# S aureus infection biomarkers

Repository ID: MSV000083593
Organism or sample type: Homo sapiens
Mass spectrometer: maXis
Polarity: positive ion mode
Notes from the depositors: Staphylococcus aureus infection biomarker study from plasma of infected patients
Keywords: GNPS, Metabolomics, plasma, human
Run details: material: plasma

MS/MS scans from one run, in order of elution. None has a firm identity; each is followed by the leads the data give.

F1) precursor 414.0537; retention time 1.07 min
85.0119 / 11 C4H5S+
107.0596 / 11 C6H7N2+
108.0679 / 15 C6H8N2+•
112.0223 / 17 C5H6NS+
113.0296 / 33
125.0046 / 93
126.0116 / 100 C4H4N3S+
126.0377 / 24 C6H8NS+
135.0567 / 11
141.0006 / 27 C6H5O2S+
141.0486 / 23 C6H9N2S+
144.0244 / 25
152.0150 / 14
156.0239 / 51
167.0295 / 10 C3H7N2O6+
169.0435 / 10 C7H9N2OS+
179.0468 / 10
182.0242 / 19
183.0355 / 10
201.0459 / 14
213.0334 / 12 C8H9N2O3S+
245.0506 / 9
What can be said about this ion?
Ion formula probably C14H16N5O6S2+. Confidence 0.69.

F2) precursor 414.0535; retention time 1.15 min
85.0120 / 9
108.0695 / 9
112.0209 / 10 C5H6NS+
113.0296 / 30
124.0231 / 8 C2H6NO5+
125.0044 / 96 C4H3N3S+•
126.0123 / 100 C4H4N3S+
126.0375 / 27 C6H8NS+
135.0553 / 15 C7H7N2O+
138.0115 / 7 C5H4N3S+
140.9999 / 26 C6H5O2S+
141.0487 / 15 C6H9N2S+
144.0219 / 17 C4H6N3OS+
152.0175 / 20 C7H6NOS+
156.0229 / 29 C5H6N3OS+
167.0290 / 16
169.0447 / 9
182.0267 / 21 C8H8NO2S+
183.0337 / 12
201.0462 / 14
202.0296 / 11
213.0333 / 13 C8H9N2O3S+
Best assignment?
Ion formula probably C14H16N5O6S2+. Confidence 0.69.

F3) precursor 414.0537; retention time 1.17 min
85.0104 / 11 C4H5S+
108.0684 / 8
112.0236 / 9 CH6NO5+
113.0303 / 28
124.0215 / 9 C6H6NS+
125.0045 / 70 C4H3N3S+•
126.0121 / 100 C4H4N3S+
126.0374 / 22 C6H8NS+
135.0543 / 9
141.0001 / 19 C6H5O2S+
141.0494 / 17 C6H9N2S+
144.0233 / 21 C4H6N3OS+
152.0180 / 16
156.0235 / 28 C5H6N3OS+
167.0285 / 12 C7H7N2OS+
169.0432 / 8 C7H9N2OS+
179.0457 / 8 C8H7N2O3+
182.0263 / 15
183.0344 / 9 C6H7N4OS+
201.0431 / 13
213.0365 / 11
245.0482 / 9
What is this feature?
Ion formula probably C14H16N5O6S2+. Confidence 0.69.

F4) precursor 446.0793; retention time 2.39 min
121.0388 / 33
125.0040 / 92 C4H3N3S+•
126.0112 / 63 C4H4N3S+
137.0344 / 90 C6H5N2O2+
140.9979 / 23
144.0215 / 31
149.0354 / 100 C7H5N2O2+
152.0153 / 23 C5H4N4S+•
156.0225 / 61 C5H6N3OS+
167.0421 / 91
181.0618 / 69 C8H9N2O3+
197.0540 / 20
199.0556 / 21 C4H11N2O7+
201.0432 / 24
209.0072 / 19
215.0474 / 22
227.0470 / 27
267.0044 / 20
269.9995 / 16 C9H8N3O3S2+
285.0127 / 23
306.0640 / 26
338.0911 / 27 C13H16N5O4S+
What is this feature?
Ion C15H20N5O7S2+, likely [M+H]+ of C15H19N5O7S2; structure open. Confidence 0.88.

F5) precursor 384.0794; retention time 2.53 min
100.0210 / 13 C4H6NS+
107.0613 / 16 C6H7N2+
112.0223 / 20 C5H6NS+
113.0264 / 15
124.0219 / 31 C6H6NS+
125.0053 / 100 C6H5OS+
126.0116 / 46 C4H4N3S+
127.0011 / 10
133.0402 / 11 C7H5N2O+
139.0316 / 16 C6H7N2S+
140.0172 / 19 C6H6NOS+
141.0007 / 25 C6H5O2S+
152.0170 / 42 C7H6NOS+
156.0229 / 19 C5H6N3OS+
167.0273 / 75 C7H7N2OS+
167.0829 / 10 C8H11N2O2+
184.0409 / 14 C11H6NO2+
195.0203 / 14
199.0555 / 39
227.0477 / 17
240.0297 / 10 C8H8N4O3S+•
260.0594 / 14 C11H10N5OS+
Best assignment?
Ion formula probably C14H18N5O4S2+. Confidence 0.66.

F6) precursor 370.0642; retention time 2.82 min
99.0260 / 6 C5H7S+
99.9854 / 76 C3H2NOS+
124.0199 / 16
125.0040 / 18 C4H3N3S+•
126.0121 / 39 C4H4N3S+
141.0011 / 6 C6H5O2S+
145.0065 / 7 C4H5N2O2S+
155.0147 / 6
156.0248 / 8
167.0264 / 16 C5H5N5S+•
182.0269 / 100 C8H8NO2S+
183.0329 / 14
195.0232 / 82 C8H7N2O2S+
213.0316 / 20
217.0579 / 6 C7H13N4S2+
224.9907 / 19 C7H5N4OS2+
225.9969 / 11
251.0293 / 8
262.0777 / 7
273.0425 / 9 C12H9N4O2S+ (loss of CH7NO2S)
295.0339 / 19
306.0216 / 9
What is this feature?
Ion formula probably C13H16N5O4S2+. Confidence 0.70.

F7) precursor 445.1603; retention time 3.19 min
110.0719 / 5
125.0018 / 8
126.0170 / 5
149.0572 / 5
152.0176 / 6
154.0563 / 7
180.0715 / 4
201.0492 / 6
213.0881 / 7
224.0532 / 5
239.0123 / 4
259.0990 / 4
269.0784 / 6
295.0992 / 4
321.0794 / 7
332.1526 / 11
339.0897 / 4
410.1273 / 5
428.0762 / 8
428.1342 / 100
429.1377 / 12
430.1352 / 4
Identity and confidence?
Losses from the precursor: NH3 to 428.1342. Tentative formulas, best first: C17H30N2NaO8S+, score 0.80; C20H25ClF3N4O2+, score 0.17. The first would be C17H30N2O8S as [M+Na]+. Under C17H30N2NaO8S+: assigned ions: 428.1342 C17H27NNaO8S+, 152.0176 C7H6NOS+, 149.0572 C7H10NaO2+, 126.0170 C3H5NNaO3+. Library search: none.

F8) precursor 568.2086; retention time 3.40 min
99.0911 / 21 C5H11N2+
106.0657 / 100 C7H8N+
115.0863 / 22 C5H11N2O+
143.0835 / 15
160.0428 / 42 C6H10NO2S+
173.0706 / 16 C10H9N2O+
178.0867 / 31 C10H12NO2+
200.0381 / 12 C8H10NO3S+
201.0649 / 34
206.0812 / 29 C11H12NO3+
213.0654 / 11
217.0643 / 9
223.1102 / 12
233.0904 / 11
247.0790 / 8
248.1398 / 22 C13H18N3O2+
249.1418 / 8
259.0709 / 32
319.1129 / 10
333.0909 / 65
334.0960 / 13
365.1177 / 11 C17H21N2O5S+
Identity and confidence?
Ion formula probably C24H34N5O9S+. Confidence 0.55.

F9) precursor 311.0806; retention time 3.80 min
92.0501 / 8 C6H6N+ from *c1ccc(N)cc1
108.0448 / 48 C6H6NO+
109.0487 / 3
110.0615 / 3
127.0511 / 3
141.0535 / 6
154.0619 / 14 C6H8N3O2+ from *Nc1cc(OC)nc(OC)n1
155.0694 / 9
156.0120 / 33 C6H6NO2S+ from *S(=O)(=O)c1ccc(N)cc1
156.0778 / 100 C6H10N3O2+ from *Nc1cc(OC)nc(OC)n1
157.0171 / 2
157.0474 / 5
157.0808 / 8
173.0590 / 15
218.0239 / 10 C6H8N3O4S+ from *S(=O)(=O)Nc1cc(OC)nc(OC)n1
230.0805 / 9
236.0361 / 3
245.1041 / 16 C12H13N4O2+ (loss of H2O2S)
311.0817 / 13 precursor
What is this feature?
[M+H]+ of C12H14N4O4S, probably Sulfadimethoxine, COc1cc(NS(=O)(=O)c2ccc(N)cc2)nc(OC)n1. Class: Benzene and substituted derivatives. Confidence 0.79.
Candidates for C12H14N4O4S [M+H]+, with the chance of each: 79% Sulfadimethoxine, COc1cc(NS(=O)(=O)c2ccc(N)cc2)nc(OC)n1 | 9% sulphamoprine, COc1cc(OC)nc(NS(=O)(=O)c2ccc(N)cc2)n1 | 5% Sulfadoxine, COc1ncnc(NS(=O)(=O)c2ccc(N)cc2)c1OC | 7% other

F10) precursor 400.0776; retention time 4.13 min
92.0496 / 65
122.0603 / 53
138.0560 / 90
140.0726 / 19 C4H11FNO3+
152.0735 / 100
153.0801 / 21
168.0684 / 99
170.0843 / 14
185.0546 / 91
186.0568 / 8
198.0623 / 22
216.0347 / 17 C5H11FNO5S+
231.0057 / 14
274.0834 / 13
275.0855 / 9
303.0844 / 51
304.0894 / 36 C15H12F2N3O2+ (loss of CH4O3S)
306.0681 / 10 C14H10F2N3O3+ (loss of C2H6O2S)
321.0966 / 23 C15H16FN3O2S+•
336.1197 / 61
337.1258 / 11
400.0807 / 35 precursor
What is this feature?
Composition C16H16F2N3O5S+; not identified further. Class: Benzimidazoles. Confidence 1.00.

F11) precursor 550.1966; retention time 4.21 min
114.0374 / 9 C5H8NS+
132.0446 / 11 C8H6NO+
143.0811 / 100 C6H11N2O2+
144.0847 / 12
160.0426 / 79 C6H10NO2S+
161.0453 / 10
173.0710 / 6 C10H9N2O+
178.0852 / 18 C8H10N4O+•
187.0566 / 6
200.0355 / 6 C11H6NO3+
201.0676 / 22
206.0796 / 7
213.0612 / 4
249.0791 / 4
259.0715 / 18
274.1188 / 6
305.0940 / 4
333.0897 / 35 C16H17N2O4S+
334.0952 / 6
376.0939 / 20
377.0959 / 4
408.1205 / 16
Annotation?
[M+H]+ of C24H31N5O8S; a weak lead is CCN1CCN(C(=O)NC(C(=O)NC(C(=O)OC)C2NC(C(=O)O)C(C)(C)S2)c2ccccc2)C(=O)C1=O or something close to it. Confidence 0.63.
Candidates for C24H31N5O8S [M+H]+, with the chance of each: 63% CCN1CCN(C(=O)NC(C(=O)NC(C(=O)OC)C2NC(C(=O)O)C(C)(C)S2)c2ccccc2)C(=O)C1=O | 37% other

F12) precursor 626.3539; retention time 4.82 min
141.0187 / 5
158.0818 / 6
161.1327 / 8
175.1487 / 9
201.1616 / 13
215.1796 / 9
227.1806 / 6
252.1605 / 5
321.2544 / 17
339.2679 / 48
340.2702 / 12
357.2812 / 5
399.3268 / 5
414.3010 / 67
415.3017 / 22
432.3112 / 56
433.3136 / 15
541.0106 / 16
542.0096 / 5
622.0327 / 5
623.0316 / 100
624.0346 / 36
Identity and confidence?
Ion C32H52NO11+, likely [M+H]+ of C32H51NO11; structure open.

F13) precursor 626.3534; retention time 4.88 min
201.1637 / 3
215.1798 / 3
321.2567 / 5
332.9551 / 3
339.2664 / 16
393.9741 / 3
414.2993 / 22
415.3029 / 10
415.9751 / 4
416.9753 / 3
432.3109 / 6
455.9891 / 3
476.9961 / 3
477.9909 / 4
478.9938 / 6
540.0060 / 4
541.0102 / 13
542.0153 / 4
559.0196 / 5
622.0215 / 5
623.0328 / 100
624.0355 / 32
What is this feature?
Ion C32H52NO11+, likely [M+H]+ of C32H51NO11; structure open. Much of the strong signal is not assigned to this ion.

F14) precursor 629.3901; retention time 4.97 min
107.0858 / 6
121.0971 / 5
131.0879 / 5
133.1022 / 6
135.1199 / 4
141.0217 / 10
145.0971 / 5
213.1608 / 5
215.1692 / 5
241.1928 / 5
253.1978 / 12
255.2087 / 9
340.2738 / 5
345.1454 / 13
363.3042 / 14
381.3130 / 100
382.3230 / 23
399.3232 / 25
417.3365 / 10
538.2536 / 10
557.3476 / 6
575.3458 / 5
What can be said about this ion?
Composition C33H57O11+; not identified further. This scan alone may not settle the call. Much of the strong signal is not assigned to this ion.

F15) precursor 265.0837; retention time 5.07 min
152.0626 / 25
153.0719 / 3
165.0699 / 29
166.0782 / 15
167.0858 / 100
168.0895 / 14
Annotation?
Tentative formulas, best first: C9H17N2O5S+, score 0.15. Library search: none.

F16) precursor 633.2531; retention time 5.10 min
164.0982 / 11
190.0874 / 8 C11H12NO2+
205.1010 / 14 C16H13+
241.0930 / 9
255.1114 / 11 C15H15N2O2+
281.1319 / 8 C22H17+
283.1066 / 17 C16H15N2O3+
284.1393 / 9 C16H18N3O2+
285.1237 / 12 C16H17N2O3+
286.1218 / 11
299.1407 / 100 C17H19N2O3+
300.1383 / 15 C21H18NO+
301.1189 / 26 C16H17N2O4+
302.1187 / 8
315.1364 / 11
327.1173 / 8
399.1516 / 9 C16H23N4O8+
427.1453 / 13 C17H23N4O9+
428.1557 / 10
443.1446 / 8 C22H23N2O8+
459.2945 / 11
633.2513 / 41 precursor
Identity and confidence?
Ion formula probably C33H37N4O9+. This spectrum alone may not be enough to confirm it. Confidence 0.69.

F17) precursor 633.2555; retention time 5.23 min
190.0863 / 5 C11H12NO2+
205.0974 / 7 C11H13N2O2+
229.0984 / 3
255.1127 / 10 C15H15N2O2+
273.1240 / 4
285.1217 / 5
286.1306 / 7 C13H20NO6+
299.1393 / 100 C17H19N2O3+
300.1424 / 22
301.1186 / 11 C16H17N2O4+
315.1345 / 3
317.1126 / 5 C16H17N2O5+
326.1269 / 5
327.1334 / 10 C18H19N2O4+
328.1353 / 3
399.1548 / 4
411.1559 / 4
427.1490 / 11
428.1561 / 4
429.1665 / 12 C22H25N2O7+
430.1660 / 3
633.2546 / 31 precursor
Annotation?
Ion formula probably C33H37N4O9+. Confidence 0.66.

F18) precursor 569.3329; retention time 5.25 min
95.0881 / 11
107.0848 / 16 C8H11+
121.1023 / 6 C9H13+
135.1177 / 8 C10H15+
141.0196 / 7 C6H5O4+
147.1151 / 7
149.1341 / 10
159.1154 / 7
175.1455 / 9
189.1664 / 14
193.1209 / 9
195.1408 / 15
203.1720 / 7
215.1818 / 17
221.1555 / 16 C14H21O2+
229.1957 / 10 C17H25+
247.1623 / 8
261.1814 / 13
321.2531 / 13
339.2668 / 15 C24H35O+
357.2804 / 100 C24H37O2+
358.2820 / 28
Annotation?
[M+H]+ of C30H48O10; probably CC(CCC(=O)O)C1CCC2C3C(O)CC4CC(OC5OC(C(=O)O)C(O)C(O)C5O)CCC4(C)C3CCC12C or a near isomer. This scan alone may not settle the call. Confidence 0.72.
Candidates for C30H48O10 [M+H]+, with the chance of each: 7% chenodeoxycholoyl-24-O-(beta-glucuronate), CC(CCC(=O)OC1OC(C(=O)O)C(O)C(O)C1O)C1CCC2C3C(O)CC4CC(O)CCC4(C)C3CCC12C | 4% hyodeoxycholate 6-O-(beta-glucuronate), CC(CCC(=O)O)C1CCC2C3CC(OC4OC(C(=O)O)C(O)C(O)C4O)C4CC(O)CCC4(C)C3CCC12C | 3% CC(CCC(=O)O)C1CCC2C3C(O)CC4CC(OC5OC(C(=O)O)C(O)C(O)C5O)CCC4(C)C3CCC12C | 86% other

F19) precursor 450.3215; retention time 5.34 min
121.1014 / 21 C9H13+
133.0995 / 23
135.1170 / 24 C10H15+
147.1166 / 25 C11H15+
149.1332 / 29 C11H17+
158.0818 / 39 C7H12NO3+ from *C(C)CCC(=O)NCC(=O)O
159.1175 / 32 C12H15+
161.1332 / 53 C12H17+
175.1480 / 42 C13H19+
177.1280 / 28 C12H17O+
189.1635 / 22 C14H21+
199.1489 / 20 C15H19+
201.1649 / 97 C15H21+
211.1497 / 23 C16H19+
213.1648 / 24 C16H21+
215.1799 / 55 C16H23+
254.2024 / 22 C19H26+•
321.2578 / 62 C24H33+
339.2682 / 90 C24H35O+
340.2712 / 22
414.2989 / 100 C26H40NO3+ (loss of 2 H2O)
415.3014 / 22
What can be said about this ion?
[M+H]+ of C26H43NO5, probably Glycoursodeoxycholic acid, CC(CCC(=O)NCC(=O)O)C1CCC2C3C(O)CC4CC(O)CCC4(C)C3CCC12C. Class: Steroids and steroid derivatives. Confidence 0.83.
Candidates for C26H43NO5 [M+H]+, with the chance of each: 83% Glycoursodeoxycholic acid, CC(CCC(=O)NCC(=O)O)C1CCC2C3C(O)CC4CC(O)CCC4(C)C3CCC12C | 3% glycodeoxycholic acid, CC(CCC(=O)NCC(=O)O)C1CCC2C3CCC4CC(O)CCC4(C)C3CC(O)C12C | 14% other

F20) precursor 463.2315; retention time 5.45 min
105.0734 / 6
135.0022 / 8
135.1234 / 5
141.0195 / 26 C6H5O4+
149.0643 / 15
149.1369 / 6
165.0924 / 7 C10H13O2+
187.0818 / 6
188.1527 / 8
191.1076 / 100 C12H15O2+
192.1099 / 8
205.1225 / 34 C13H17O2+
217.1214 / 20 C14H17O2+
243.1295 / 7
245.1565 / 14
259.1299 / 6
287.2039 / 20
288.2022 / 6
331.2083 / 6 C24H27O+
336.2216 / 7
339.2217 / 6
341.2784 / 6
Annotation?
Composition C25H35O8+; not identified further. This scan alone may not settle the call. Confidence 0.96.

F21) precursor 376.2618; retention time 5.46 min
125.0697 / 3
126.0536 / 3
208.1445 / 7 C11H18N3O+
209.1293 / 32 C11H17N2O2+
210.1161 / 3
210.1297 / 4
218.1281 / 8 C12H16N3O+
219.1109 / 4
262.2520 / 5 C18H32N+
274.1910 / 3 C16H24N3O+
275.1729 / 14
276.1794 / 3
292.2024 / 39 C16H26N3O2+ from *Nc1cc(NC(=O)C(C)(C)C)cc(NC(=O)C(C)(C)C)c1
293.1865 / 23 C16H25N2O3+ (loss of C5H9N)
294.1939 / 3
302.1255 / 2
302.1855 / 42 C17H24N3O2+ (loss of C4H10O)
303.1892 / 5
313.1979 / 2
343.2260 / 2
358.2492 / 5 C21H32N3O2+ (loss of H2O)
376.2588 / 100 precursor
Best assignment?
[M+H]+ of C21H33N3O3, probably CC(C)(C)C(=O)Nc1cc(NC(=O)C(C)(C)C)cc(NC(=O)C(C)(C)C)c1. Class: Benzene and substituted derivatives. Confidence 0.70.
Candidates for C21H33N3O3 [M+H]+, with the chance of each: 70% CC(C)(C)C(=O)Nc1cc(NC(=O)C(C)(C)C)cc(NC(=O)C(C)(C)C)c1 | 30% other

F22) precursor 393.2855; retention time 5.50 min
208.1431 / 3
209.1291 / 9 C11H17N2O2+
210.1138 / 3
218.1311 / 3
275.1763 / 4 C16H23N2O2+
292.2012 / 14 C16H26N3O2+
293.1875 / 16 C16H25N2O3+
294.1863 / 3
302.1883 / 24 C19H26O3+•
303.1883 / 3
358.2484 / 3
376.2584 / 100 C21H34N3O3+ (loss of NH3)
377.2621 / 24
378.2620 / 6
What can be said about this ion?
Tentatively CC(C)(C)C(=O)Nc1cc(NC(=O)C(C)(C)C)cc(NC(=O)C(C)(C)C)c1 (C21H33N3O3, [M+NH4]+). Confidence 0.67.
Candidates for C21H33N3O3 [M+NH4]+, with the chance of each: 67% CC(C)(C)C(=O)Nc1cc(NC(=O)C(C)(C)C)cc(NC(=O)C(C)(C)C)c1 | 5% N-[3,5-bis(2-methylbutanoylamino)phenyl]-2-methylbutanamide, CCC(C)C(=O)Nc1cc(NC(=O)C(C)CC)cc(NC(=O)C(C)CC)c1 | 28% other
